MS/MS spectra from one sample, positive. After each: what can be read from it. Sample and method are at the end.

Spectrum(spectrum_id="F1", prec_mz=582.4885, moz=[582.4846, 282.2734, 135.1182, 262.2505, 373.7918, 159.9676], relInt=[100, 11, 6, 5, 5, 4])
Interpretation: Ion formula probably C38H64NO3+. This scan alone may not settle the call. Eluted at 531 s.

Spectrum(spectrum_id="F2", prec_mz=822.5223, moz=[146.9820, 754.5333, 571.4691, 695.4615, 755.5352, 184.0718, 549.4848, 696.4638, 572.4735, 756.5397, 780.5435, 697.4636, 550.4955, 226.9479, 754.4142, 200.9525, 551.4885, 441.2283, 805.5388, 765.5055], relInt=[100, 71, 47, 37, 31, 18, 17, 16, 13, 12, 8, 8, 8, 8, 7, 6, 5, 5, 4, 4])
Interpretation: Ion formula C45H77NO10P+; adduct and structure open. Class: Glycerophospholipids. This scan alone may not settle the call. Eluted at 739 s.
Annotated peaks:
184.0718 C9H12O4+•
441.2283 C26H33O6+
549.4848 C35H65O4+
571.4691 C37H63O4+
695.4615 C39H68O8P+ (C6H9NO2 lost)
765.5055 C43H74O9P+ (C2H3NO lost)

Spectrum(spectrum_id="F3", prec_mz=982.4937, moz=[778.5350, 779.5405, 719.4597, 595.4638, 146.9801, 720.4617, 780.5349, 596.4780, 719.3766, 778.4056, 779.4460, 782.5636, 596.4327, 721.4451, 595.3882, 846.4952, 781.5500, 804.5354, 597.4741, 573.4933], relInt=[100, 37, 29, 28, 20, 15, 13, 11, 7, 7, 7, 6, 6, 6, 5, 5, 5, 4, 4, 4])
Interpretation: Ion formula probably C47H77NNaO19+. Another ion of the same compound would help confirm this. Eluted at 711 s.
Annotated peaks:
146.9801 C3HNO6+•
596.4780 C40H63NNaO+
781.5500 C44H77O11+

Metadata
Source given for the study: animalia
MS platform: maXis
Preparation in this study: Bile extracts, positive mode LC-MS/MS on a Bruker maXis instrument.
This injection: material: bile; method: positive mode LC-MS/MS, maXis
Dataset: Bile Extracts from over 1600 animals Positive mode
Keywords: Bile Acids, Animals, Bile Salts
